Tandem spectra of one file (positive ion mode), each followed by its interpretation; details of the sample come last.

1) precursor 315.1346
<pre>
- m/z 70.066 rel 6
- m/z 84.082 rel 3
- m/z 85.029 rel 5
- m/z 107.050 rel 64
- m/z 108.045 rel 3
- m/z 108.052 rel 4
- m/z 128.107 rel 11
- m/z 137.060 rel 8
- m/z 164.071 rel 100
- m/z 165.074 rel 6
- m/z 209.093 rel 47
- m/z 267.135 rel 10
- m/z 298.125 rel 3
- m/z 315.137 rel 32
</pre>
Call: C17H19N2O4+; most likely C17H18N2O4 as [M+H]+. No structure assigned. tR 217 s.
Assigned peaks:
- 70.066 C4H8N+
- 85.029 C4H5O2+
- 107.050 C7H7O+
- 128.107 C7H14NO+ (loss of C10H5NO3)
- 137.060 C8H9O2+ (loss of C9H10N2O2)
- 164.071 C9H10NO2+ (loss of C8H9NO2)
- 209.093 C10H13N2O3+ (loss of C7H6O)
- 315.137 C17H19N2O4+ (precursor)

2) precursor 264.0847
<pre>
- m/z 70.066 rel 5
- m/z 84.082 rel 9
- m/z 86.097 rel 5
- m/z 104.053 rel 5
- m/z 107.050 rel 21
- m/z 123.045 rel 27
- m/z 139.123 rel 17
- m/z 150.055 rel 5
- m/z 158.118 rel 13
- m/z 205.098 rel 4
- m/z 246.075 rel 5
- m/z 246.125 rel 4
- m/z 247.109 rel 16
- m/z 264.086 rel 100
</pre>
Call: Best ion formula, uncertain: C11H15NNaO5+. tR 219 s.
Assigned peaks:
- 70.066 C4H8N+ (loss of C7H7NaO5)
- 84.082 C5H10N+ (loss of C6H5NaO5)
- 86.097 C5H12N+ (loss of C6H3NaO5)
- 107.050 C7H7O+ (loss of C4H8NNaO4)
- 123.045 C7H7O2+ (loss of C4H8NNaO3)
- 150.055 C8H8NO2+ (loss of C3H7NaO3)
- 246.075 C11H13NNaO4+ (loss of H2O)
- 264.086 C11H15NNaO5+ (precursor)

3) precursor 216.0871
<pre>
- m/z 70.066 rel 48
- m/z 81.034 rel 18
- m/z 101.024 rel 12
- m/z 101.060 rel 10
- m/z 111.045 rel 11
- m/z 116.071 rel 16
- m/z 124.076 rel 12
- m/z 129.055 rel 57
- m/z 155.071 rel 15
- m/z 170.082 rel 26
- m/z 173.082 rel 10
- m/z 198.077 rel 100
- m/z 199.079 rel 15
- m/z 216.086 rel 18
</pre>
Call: [M+H]+ of C9H13NO5; probably Succinyl-L-proline, O=C(O)CCC(=O)N1CCCC1C(=O)O or a near isomer. Likely class: Carboxylic acids and derivatives. tR 220 s.
Assigned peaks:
- 70.066 C4H8N+ (loss of C5H6O5)
- 81.034 C5H5O+ (loss of C4H9NO4)
- 101.024 C4H5O3+ (loss of C5H9NO2)
- 101.060 C5H9O2+ (loss of C4H5NO3)
- 111.045 C6H7O2+ (loss of C3H7NO3)
- 116.071 C5H10NO2+ (loss of C4H4O3)
- 124.076 C7H10NO+ (loss of C2H4O4)
- 129.055 C6H9O3+ (loss of C3H5NO2)
- 155.071 C8H11O3+ (loss of CH3NO2)
- 170.082 C8H12NO3+ (loss of CH2O2)
- 173.082 C8H13O4+ (loss of HNCO)
- 198.077 C9H12NO4+ (loss of H2O)
- 216.086 C9H14NO5+ (precursor)
Chance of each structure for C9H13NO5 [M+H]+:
- Succinyl-L-proline, O=C(O)CCC(=O)N1CCCC1C(=O)O (0.33)
- not listed (0.67)

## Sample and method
Sample origin: Cyrtopodium glutiniferum
Instrument: Q Exactive Plus
Study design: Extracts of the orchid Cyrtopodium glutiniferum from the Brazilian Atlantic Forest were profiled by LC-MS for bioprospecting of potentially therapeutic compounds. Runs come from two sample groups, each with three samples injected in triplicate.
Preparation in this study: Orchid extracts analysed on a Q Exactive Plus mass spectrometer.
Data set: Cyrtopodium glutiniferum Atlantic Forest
